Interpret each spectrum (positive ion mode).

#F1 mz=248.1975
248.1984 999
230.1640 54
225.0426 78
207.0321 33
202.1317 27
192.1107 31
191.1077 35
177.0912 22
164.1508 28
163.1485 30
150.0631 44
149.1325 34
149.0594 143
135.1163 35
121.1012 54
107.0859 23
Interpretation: Composition C14H27NNaO+; not identified further. Another ion of the same compound would help confirm this. RT = 15.5 min

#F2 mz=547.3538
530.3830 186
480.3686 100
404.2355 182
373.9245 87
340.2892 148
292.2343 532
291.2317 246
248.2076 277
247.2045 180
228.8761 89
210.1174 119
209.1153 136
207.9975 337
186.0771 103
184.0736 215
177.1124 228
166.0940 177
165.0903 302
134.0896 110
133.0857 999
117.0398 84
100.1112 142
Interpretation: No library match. Formula: undetermined. Small ions: 133.0857 C6H13O3+, 100.1112 C6H14N+. Often a marker: 133.0857 (polyethylene glycol unit); isomers are possible. RT = 15.6 min

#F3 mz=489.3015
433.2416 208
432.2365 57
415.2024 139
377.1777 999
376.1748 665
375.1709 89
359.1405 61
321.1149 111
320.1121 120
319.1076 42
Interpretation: Best ion formula, uncertain: C29H44O4P+. What was isolated is the M+2 isotope of that ion. RT = 15.8 min

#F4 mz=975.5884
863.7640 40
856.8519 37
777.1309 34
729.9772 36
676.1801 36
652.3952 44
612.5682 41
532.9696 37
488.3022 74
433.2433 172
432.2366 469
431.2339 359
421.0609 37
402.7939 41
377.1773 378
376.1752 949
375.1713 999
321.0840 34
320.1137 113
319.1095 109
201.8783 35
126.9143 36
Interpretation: Best ion formula, uncertain: C58H87O8P2+. What was isolated is the M+2 isotope of that ion. RT = 16.0 min

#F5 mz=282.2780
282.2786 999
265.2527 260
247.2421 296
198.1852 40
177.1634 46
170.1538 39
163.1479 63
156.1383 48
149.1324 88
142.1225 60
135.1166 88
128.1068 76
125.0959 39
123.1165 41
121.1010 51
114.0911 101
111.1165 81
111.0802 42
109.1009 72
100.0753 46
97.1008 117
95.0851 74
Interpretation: Tentatively the lipid FA 18:1 amide (C18H35NO, [M+H]+). RT = 16.4 min.
Peak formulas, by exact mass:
- m/z 95.0851 C7H11+ (C11H25NO lost)
- m/z 97.1008 C7H13+ (C11H23NO lost)
- m/z 100.0753 C5H10NO+ (C13H26 lost)
- m/z 109.1009 C8H13+ (C10H23NO lost)
- m/z 111.0802 C7H11O+ (C11H25N lost)
- m/z 111.1165 C8H15+ (C10H21NO lost)
- m/z 114.0911 C6H12NO+ (C12H24 lost)
- m/z 121.1010 C9H13+ (C9H23NO lost)
- m/z 123.1165 C9H15+ (C9H21NO lost)
- m/z 125.0959 C8H13O+ (C10H23N lost)
- m/z 128.1068 C7H14NO+ (C11H22 lost)
- m/z 135.1166 C10H15+ (C8H21NO lost)
- m/z 142.1225 C8H16NO+ (C10H20 lost)
- m/z 149.1324 C11H17+ (C7H19NO lost)
- m/z 156.1383 C9H18NO+ (C9H18 lost)
- m/z 170.1538 C10H20NO+ (C8H16 lost)
- m/z 198.1852 C12H24NO+ (C6H12 lost)
- m/z 247.2421 C18H31+ (H2O + NH3 lost)
- m/z 265.2527 C18H33O+ (NH3 lost)
- m/z 282.2786 precursor

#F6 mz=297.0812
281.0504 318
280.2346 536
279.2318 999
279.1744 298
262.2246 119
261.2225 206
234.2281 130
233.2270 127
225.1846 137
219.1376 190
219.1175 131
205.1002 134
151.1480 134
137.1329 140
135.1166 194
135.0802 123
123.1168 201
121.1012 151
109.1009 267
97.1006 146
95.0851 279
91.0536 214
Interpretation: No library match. Formula: undetermined. Small ions: 95.0851 C7H11+, 91.0536 C7H7+. Often a marker: 91.0536 (benzyl or tropylium); isomers are possible. RT = 16.6 min

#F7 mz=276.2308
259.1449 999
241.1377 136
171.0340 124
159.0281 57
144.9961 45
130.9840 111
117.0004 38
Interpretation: Composition C18H30NO+; not identified further. A better scan would help confirm this. Some main peaks are unassigned, so the spectrum may be mixed. RT = 16.7 min

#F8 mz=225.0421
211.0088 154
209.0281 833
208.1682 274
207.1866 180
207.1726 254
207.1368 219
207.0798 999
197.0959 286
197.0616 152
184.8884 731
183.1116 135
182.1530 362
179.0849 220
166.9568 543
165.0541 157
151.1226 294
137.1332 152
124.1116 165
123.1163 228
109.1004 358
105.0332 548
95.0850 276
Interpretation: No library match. Formula: undetermined. RT = 16.8 min

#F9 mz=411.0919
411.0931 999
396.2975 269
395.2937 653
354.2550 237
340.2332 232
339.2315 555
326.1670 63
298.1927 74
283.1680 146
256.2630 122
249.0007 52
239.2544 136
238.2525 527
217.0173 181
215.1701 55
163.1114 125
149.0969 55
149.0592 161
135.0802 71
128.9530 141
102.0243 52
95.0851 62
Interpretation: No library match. Formula: undetermined. Small ions: 163.1114 C11H15O+, 135.0802 C9H11O+, 95.0851 C7H11+. RT = 16.8 min

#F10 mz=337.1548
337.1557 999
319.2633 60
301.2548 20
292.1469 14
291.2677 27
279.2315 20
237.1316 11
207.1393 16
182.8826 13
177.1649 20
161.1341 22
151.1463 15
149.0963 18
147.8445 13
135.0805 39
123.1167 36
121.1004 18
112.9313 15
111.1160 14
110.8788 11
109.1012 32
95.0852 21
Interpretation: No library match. Formula: undetermined. Small ions: 149.0963 C10H13O+, 135.0805 C9H11O+, 123.1167 C9H15+, 121.1004 C9H13+, 111.1160 C8H15+, 109.1012 C8H13+, 95.0852 C7H11+. RT = 17.2 min

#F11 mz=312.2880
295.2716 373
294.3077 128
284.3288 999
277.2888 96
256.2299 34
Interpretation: Best ion formula, uncertain: C19H38NO2+. A better scan would help confirm this. Some main peaks are unassigned, so the spectrum may be mixed. RT = 17.2 min

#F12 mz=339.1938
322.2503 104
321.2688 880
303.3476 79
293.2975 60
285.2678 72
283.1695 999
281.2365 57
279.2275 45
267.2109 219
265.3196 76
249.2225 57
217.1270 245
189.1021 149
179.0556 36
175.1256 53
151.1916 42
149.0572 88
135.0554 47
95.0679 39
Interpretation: Best ion formula, uncertain: C22H27O3+. Some main peaks are unassigned, so the spectrum may be mixed. RT = 17.3 min

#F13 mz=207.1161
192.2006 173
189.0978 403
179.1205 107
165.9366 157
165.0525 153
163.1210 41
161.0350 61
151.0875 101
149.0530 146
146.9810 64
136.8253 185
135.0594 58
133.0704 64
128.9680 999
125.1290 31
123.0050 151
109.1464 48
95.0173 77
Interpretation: Composition C16H15+; not identified further. A better scan would help confirm this. Some main peaks are unassigned, so the spectrum may be mixed. RT = 17.4 min

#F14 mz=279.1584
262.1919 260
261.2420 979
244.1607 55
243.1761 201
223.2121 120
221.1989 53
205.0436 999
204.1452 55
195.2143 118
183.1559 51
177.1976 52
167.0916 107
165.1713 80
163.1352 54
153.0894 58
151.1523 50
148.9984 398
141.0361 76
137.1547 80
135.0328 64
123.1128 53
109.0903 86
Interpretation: Composition C16H23O4+; not identified further. A better scan would help confirm this. Some main peaks are unassigned, so the spectrum may be mixed. RT = 17.6 min

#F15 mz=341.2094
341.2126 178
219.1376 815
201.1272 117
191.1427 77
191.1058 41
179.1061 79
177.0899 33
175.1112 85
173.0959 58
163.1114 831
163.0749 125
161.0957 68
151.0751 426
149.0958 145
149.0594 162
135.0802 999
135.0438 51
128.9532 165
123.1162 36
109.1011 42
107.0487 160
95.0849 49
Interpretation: C22H29O3+; most likely C22H28O3 as [M+H]+. No structure assigned. RT = 17.7 min.
Peak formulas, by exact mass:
- m/z 95.0849 C7H11+
- m/z 107.0487 C7H7O+
- m/z 109.1011 C8H13+
- m/z 135.0438 C8H7O2+
- m/z 135.0802 C9H11O+
- m/z 149.0594 C9H9O2+ (C13H20O lost)
- m/z 149.0958 C10H13O+ (C12H16O2 lost)
- m/z 151.0751 C9H11O2+ (C13H18O lost)
- m/z 161.0957 C11H13O+ (C11H16O2 lost)
- m/z 163.0749 C10H11O2+ (C12H18O lost)
- m/z 163.1114 C11H15O+ (C11H14O2 lost)
- m/z 173.0959 C12H13O+ (C10H16O2 lost)
- m/z 175.1112 C12H15O+ (C10H14O2 lost)
- m/z 179.1061 C11H15O2+ (C11H14O lost)
- m/z 191.1058 C12H15O2+ (C10H14O lost)
- m/z 191.1427 C13H19O+ (C9H10O2 lost)
- m/z 201.1272 C14H17O+ (C8H12O2 lost)
- m/z 219.1376 C14H19O2+ (C8H10O lost)
- m/z 341.2126 precursor

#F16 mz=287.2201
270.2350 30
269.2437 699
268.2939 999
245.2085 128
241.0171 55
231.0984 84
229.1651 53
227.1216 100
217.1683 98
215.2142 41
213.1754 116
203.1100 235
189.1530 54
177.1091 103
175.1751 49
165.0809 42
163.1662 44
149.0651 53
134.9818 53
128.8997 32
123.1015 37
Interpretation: Best ion formula, uncertain: C16H31O4+. A better scan would help confirm this. Some main peaks are unassigned, so the spectrum may be mixed. RT = 18.0 min

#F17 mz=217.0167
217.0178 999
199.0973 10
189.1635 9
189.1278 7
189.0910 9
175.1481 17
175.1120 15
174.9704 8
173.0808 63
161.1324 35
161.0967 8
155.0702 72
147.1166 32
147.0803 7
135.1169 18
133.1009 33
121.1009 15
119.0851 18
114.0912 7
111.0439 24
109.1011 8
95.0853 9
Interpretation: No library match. Formula: undetermined. Losses from the precursor: C3H6 to 174.9704. Small ions: 111.0439 C6H7O2+. RT = 18.5 min

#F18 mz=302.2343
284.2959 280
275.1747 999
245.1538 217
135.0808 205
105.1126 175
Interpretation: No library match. Formula: undetermined. Small ions: 105.1126 C3H13N4+. RT = 18.5 min

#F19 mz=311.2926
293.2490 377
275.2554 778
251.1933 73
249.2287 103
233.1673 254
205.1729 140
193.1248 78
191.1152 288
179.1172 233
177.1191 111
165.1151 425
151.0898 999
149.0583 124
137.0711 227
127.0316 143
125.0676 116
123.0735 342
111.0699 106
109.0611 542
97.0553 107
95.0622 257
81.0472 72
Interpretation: Best ion formula, uncertain: C20H39O2+. Some main peaks are unassigned, so the spectrum may be mixed. RT = 18.6 min

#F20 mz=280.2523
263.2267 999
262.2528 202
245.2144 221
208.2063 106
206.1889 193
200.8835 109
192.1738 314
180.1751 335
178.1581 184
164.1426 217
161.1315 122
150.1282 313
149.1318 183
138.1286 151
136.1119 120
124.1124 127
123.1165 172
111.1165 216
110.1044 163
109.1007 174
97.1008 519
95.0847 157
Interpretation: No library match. Formula: undetermined. Losses from the precursor: NH3 to 263.2267. RT = 18.7 min

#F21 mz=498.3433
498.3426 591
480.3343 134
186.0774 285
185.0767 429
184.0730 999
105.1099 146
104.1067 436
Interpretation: Composition C24H51NO7P+; not identified further. Class: Glycerophospholipids. What was isolated is the M+2 isotope of that ion. RT = 18.7 min

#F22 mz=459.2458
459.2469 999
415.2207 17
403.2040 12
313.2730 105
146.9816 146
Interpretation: Tentatively C=COP(=O)(O)OCC(O)COC(=O)CCCCCCCCCCCCCCC or a related isomer (C21H41O7P, [M+Na]+). Class: Glycerophospholipids. RT = 18.8 min.
Possible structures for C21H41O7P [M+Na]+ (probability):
- C=COP(=O)(O)OCC(O)COC(=O)CCCCCCCCCCCCCCC 25%
- CCCCCCCCCCCCCCCC(=O)OCC(O)COP1(=O)OCCO1 (in silico) 10%
- something else 65%
Peak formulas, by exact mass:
- m/z 146.9816 C2H5NaO4P+
- m/z 313.2730 C19H37O3+ (C2H4NaO4P lost)
- m/z 415.2207 C19H37NaO6P+ (C2H4O lost)
- m/z 459.2469 precursor

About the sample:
Organism: Homo sapiens
Mass spectrometer: LTQ Orbitrap Velos
Time: 12 hours
Material: Calu-3 2B4 cells
Treatment: icMERS-CoV infection
Method: lipidomics, positive mode
Dataset: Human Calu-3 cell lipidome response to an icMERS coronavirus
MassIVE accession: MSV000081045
